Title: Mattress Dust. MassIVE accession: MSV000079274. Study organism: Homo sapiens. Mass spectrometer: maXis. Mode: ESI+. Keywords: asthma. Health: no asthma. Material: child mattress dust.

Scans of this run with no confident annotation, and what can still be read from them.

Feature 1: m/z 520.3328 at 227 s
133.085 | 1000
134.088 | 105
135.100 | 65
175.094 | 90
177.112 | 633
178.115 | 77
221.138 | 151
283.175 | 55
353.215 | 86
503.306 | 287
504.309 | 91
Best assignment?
Likely undecaethylene glycol, OCCOCCOCCOCCOCCOCCOCCOCCOCCOCCOCCO (C22H46O12, [M+NH4]+). Class: Organooxygen compounds.
Ranked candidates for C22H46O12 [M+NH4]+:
  undecaethylene glycol, OCCOCCOCCOCCOCCOCCOCCOCCOCCOCCOCCO (0.84)
  other (0.16)

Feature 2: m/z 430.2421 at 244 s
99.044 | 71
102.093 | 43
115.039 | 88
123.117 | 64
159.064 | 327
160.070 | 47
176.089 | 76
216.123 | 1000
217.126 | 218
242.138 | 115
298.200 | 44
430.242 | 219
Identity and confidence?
Likely COC(=O)CCC(=O)OCCN1C(C)(C)CC(OC(=O)CCC(=O)OC)CC1(C)C (C21H35NO8, [M+H]+). Class: Carboxylic acids and derivatives.
Ranked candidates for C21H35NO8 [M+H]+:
  COC(=O)CCC(=O)OCCN1C(C)(C)CC(OC(=O)CCC(=O)OC)CC1(C)C (0.78)
  other (0.22)

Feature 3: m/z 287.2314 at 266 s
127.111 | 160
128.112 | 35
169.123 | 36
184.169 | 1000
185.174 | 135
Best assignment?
Likely carboxymethyl-dimethyl-[3-(octanoylamino)propyl]azanium, CCCCCCCC(=O)NCCC[N+](C)(C)CC(=O)[O-] (C15H30N2O3, [M+H]+).
Ranked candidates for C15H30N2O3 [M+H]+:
  carboxymethyl-dimethyl-[3-(octanoylamino)propyl]azanium, CCCCCCCC(=O)NCCC[N+](C)(C)CC(=O)[O-] (0.82)
  other (0.18)

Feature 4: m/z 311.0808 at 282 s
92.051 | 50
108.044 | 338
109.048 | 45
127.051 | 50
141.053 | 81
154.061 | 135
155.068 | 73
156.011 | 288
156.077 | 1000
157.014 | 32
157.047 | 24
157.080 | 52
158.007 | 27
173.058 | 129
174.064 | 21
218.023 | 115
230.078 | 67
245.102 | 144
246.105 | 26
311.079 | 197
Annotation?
Likely Sulfadimethoxine, COc1cc(NS(=O)(=O)c2ccc(N)cc2)nc(OC)n1 (C12H14N4O4S, [M+H]+). Class: Benzene and substituted derivatives.
Ranked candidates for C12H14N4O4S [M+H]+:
  Sulfadimethoxine, COc1cc(NS(=O)(=O)c2ccc(N)cc2)nc(OC)n1 (0.78)
  sulphamoprine, COc1cc(OC)nc(NS(=O)(=O)c2ccc(N)cc2)n1 (0.09)
  Sulfadoxine, COc1ncnc(NS(=O)(=O)c2ccc(N)cc2)c1OC (0.05)
  other (0.08)

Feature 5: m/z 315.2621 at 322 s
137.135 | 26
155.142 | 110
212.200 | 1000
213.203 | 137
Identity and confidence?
Tentatively 2-[3-(decanoylamino)propyl-dimethylazaniumyl]acetate, CCCCCCCCCC(=O)NCCC[N+](C)(C)CC(=O)[O-] (C17H34N2O3, [M+H]+).
Ranked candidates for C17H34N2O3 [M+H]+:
  2-[3-(decanoylamino)propyl-dimethylazaniumyl]acetate, CCCCCCCCCC(=O)NCCC[N+](C)(C)CC(=O)[O-] (0.54)
  other (0.46)

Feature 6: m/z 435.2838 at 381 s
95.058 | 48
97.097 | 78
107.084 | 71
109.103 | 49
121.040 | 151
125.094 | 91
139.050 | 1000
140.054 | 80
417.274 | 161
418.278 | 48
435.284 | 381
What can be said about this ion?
Likely formula C24H38N2O5 ([M+H]+, ion C24H39N2O5+).

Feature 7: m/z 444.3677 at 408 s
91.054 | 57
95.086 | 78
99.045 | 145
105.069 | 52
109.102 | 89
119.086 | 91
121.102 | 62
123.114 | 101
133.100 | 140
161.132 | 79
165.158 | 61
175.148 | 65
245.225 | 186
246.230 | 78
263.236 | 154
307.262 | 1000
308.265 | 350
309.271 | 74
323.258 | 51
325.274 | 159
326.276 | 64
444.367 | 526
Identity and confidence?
Small ions: 121.102 C9H13+, 109.102 C8H13+, 95.086 C7H11+.

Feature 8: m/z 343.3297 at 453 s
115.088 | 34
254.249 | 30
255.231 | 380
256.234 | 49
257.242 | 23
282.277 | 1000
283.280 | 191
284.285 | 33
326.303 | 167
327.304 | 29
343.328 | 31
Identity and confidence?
Likely formula C20H42N2O2 ([M+H]+, ion C20H43N2O2+).
Ranked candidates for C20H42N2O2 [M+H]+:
  N-[2-(2-hydroxyethylamino)ethyl]hexadecanamide, CCCCCCCCCCCCCCCC(=O)NCCNCCO (0.30)
  CCCCCCCCCCCCCCCC(=O)N(CCN)CCO (in silico) (0.09)
  other (0.61)

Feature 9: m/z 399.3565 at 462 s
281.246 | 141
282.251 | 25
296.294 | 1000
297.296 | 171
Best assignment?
Likely pendecamaine, CCCCCCCCCCCCCCCC(=O)NCCC[N+](C)(C)CC(=O)[O-] or a close isomer (C23H46N2O3, [M+H]+). Class: Carboxylic acids and derivatives.
Ranked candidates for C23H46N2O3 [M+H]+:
  pendecamaine, CCCCCCCCCCCCCCCC(=O)NCCC[N+](C)(C)CC(=O)[O-] (0.80)
  other (0.20)

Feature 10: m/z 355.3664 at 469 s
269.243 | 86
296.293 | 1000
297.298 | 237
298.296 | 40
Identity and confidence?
Tentatively 3-(hexadecanoylamino)propyl-trimethylazanium, CCCCCCCCCCCCCCCC(=O)NCCC[N+](C)(C)C or a related isomer (C22H47N2O, [M]+). Class: Fatty Acyls.
Ranked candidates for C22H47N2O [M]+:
  3-(hexadecanoylamino)propyl-trimethylazanium, CCCCCCCCCCCCCCCC(=O)NCCC[N+](C)(C)C (0.51)
  other (0.49)

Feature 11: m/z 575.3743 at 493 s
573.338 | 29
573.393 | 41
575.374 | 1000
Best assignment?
Best ion formula, uncertain: C28H56NaO10+. A better scan would help confirm this.

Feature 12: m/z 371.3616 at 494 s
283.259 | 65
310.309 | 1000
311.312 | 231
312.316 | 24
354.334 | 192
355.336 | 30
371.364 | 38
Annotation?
Likely formula C22H46N2O2 ([M+H]+, ion C22H47N2O2+).
Ranked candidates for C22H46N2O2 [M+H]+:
  N-[2-(2-hydroxyethylamino)ethyl]octadecanamide, CCCCCCCCCCCCCCCCCC(=O)NCCNCCO (0.30)
  N-(2-aminoethyl)-N-(2-hydroxyethyl)octadecanamide, CCCCCCCCCCCCCCCCCC(=O)N(CCN)CCO (0.03)
  other (0.67)

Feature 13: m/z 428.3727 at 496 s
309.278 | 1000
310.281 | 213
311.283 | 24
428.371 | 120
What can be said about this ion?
Tentatively CCCCCCCCC=CCCCCCCCC(=O)OCC[N+](C)(CCO)CCO or a related isomer (C25H50NO4, [M]+).
Ranked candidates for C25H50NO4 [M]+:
  CCCCCCCCC=CCCCCCCCC(=O)OCC[N+](C)(CCO)CCO (0.59)
  other (0.41)

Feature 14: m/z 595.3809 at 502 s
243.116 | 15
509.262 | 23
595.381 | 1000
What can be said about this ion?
Best ion formula, uncertain: C33H55O9+. A better scan would help confirm this.

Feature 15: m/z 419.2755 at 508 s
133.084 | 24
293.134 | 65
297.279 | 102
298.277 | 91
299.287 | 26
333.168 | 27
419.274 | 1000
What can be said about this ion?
Best ion formula, uncertain: C23H40NaO5+. This ion alone may not settle the call.

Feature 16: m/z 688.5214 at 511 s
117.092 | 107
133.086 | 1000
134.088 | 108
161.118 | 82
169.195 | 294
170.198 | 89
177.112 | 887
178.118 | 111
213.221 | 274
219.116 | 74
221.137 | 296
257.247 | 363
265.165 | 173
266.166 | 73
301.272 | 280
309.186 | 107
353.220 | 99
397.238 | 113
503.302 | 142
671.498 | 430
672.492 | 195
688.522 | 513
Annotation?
Tentatively CCCCCCCCCCCCOCCOCCOCCOCCOCCOCCOCCOCCOCCOCCOCCO or a related isomer (C34H70O12, [M+NH4]+). Class: Organooxygen compounds.
Ranked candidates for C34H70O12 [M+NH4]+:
  CCCCCCCCCCCCOCCOCCOCCOCCOCCOCCOCCOCCOCCOCCOCCO (0.61)
  other (0.39)

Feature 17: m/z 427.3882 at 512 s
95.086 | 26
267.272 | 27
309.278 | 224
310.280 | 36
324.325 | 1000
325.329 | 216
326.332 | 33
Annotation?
Tentatively carboxymethyl-dimethyl-[3-(octadecanoylamino)propyl]azanium, CCCCCCCCCCCCCCCCCC(=O)NCCC[N+](C)(C)CC(=O)[O-] or a related isomer (C25H50N2O3, [M+H]+).
Ranked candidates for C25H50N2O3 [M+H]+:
  carboxymethyl-dimethyl-[3-(octadecanoylamino)propyl]azanium, CCCCCCCCCCCCCCCCCC(=O)NCCC[N+](C)(C)CC(=O)[O-] (0.67)
  CC(C)CCCCCCCCCCCCCCC(=O)NCCC[N+](C)(C)CC(=O)[O-] (0.06)
  other (0.27)

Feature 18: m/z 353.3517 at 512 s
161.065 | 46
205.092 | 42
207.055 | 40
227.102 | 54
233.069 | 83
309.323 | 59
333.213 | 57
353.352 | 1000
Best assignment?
Best ion formula, uncertain: C22H45N2O+. A better scan would help confirm this.

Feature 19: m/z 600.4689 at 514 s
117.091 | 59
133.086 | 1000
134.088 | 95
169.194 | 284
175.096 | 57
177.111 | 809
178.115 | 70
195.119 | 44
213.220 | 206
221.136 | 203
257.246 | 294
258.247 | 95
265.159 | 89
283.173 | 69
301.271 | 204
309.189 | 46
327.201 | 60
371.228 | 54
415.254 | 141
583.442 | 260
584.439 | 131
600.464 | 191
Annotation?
Tentatively Polidocanol, CCCCCCCCCCCCOCCOCCOCCOCCOCCOCCOCCOCCOCCO or a related isomer (C30H62O10, [M+NH4]+). Class: Organooxygen compounds.
Ranked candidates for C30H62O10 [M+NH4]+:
  Polidocanol, CCCCCCCCCCCCOCCOCCOCCOCCOCCOCCOCCOCCOCCO (0.58)
  other (0.42)

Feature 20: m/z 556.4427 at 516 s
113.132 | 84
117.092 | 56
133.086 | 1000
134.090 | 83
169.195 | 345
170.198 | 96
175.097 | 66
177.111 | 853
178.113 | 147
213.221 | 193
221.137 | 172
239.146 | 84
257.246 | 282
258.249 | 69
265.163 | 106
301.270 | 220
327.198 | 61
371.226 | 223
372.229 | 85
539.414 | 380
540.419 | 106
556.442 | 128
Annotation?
Tentatively Octaethylene glycol monododecyl ether, CCCCCCCCCCCCOCCOCCOCCOCCOCCOCCOCCOCCO or a related isomer (C28H58O9, [M+NH4]+). Class: Organooxygen compounds.
Ranked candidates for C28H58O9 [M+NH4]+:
  Octaethylene glycol monododecyl ether, CCCCCCCCCCCCOCCOCCOCCOCCOCCOCCOCCOCCO (0.60)
  other (0.40)

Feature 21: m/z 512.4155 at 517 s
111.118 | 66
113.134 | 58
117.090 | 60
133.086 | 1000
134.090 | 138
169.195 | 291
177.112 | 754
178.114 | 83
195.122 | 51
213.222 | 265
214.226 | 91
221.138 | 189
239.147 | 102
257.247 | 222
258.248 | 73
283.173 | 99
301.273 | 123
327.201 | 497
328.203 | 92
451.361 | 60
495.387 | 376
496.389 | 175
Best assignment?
Tentatively Dodecylheptaglycol, CCCCCCCCCCCCOCCOCCOCCOCCOCCOCCOCCO or a related isomer (C26H54O8, [M+NH4]+). Class: Organooxygen compounds.
Ranked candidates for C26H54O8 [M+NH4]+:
  Dodecylheptaglycol, CCCCCCCCCCCCOCCOCCOCCOCCOCCOCCOCCO (0.64)
  other (0.36)

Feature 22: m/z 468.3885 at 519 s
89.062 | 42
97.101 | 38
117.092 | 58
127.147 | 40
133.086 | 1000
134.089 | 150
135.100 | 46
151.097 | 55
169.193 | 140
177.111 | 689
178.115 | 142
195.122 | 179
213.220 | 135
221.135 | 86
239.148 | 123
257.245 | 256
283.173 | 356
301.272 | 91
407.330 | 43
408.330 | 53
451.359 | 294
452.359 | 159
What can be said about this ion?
Tentatively Hexaethylene glycol monododecyl ether, CCCCCCCCCCCCOCCOCCOCCOCCOCCOCCO or a related isomer (C24H50O7, [M+NH4]+). Class: Organooxygen compounds.
Ranked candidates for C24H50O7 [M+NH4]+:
  Hexaethylene glycol monododecyl ether, CCCCCCCCCCCCOCCOCCOCCOCCOCCOCCO (0.54)
  other (0.46)
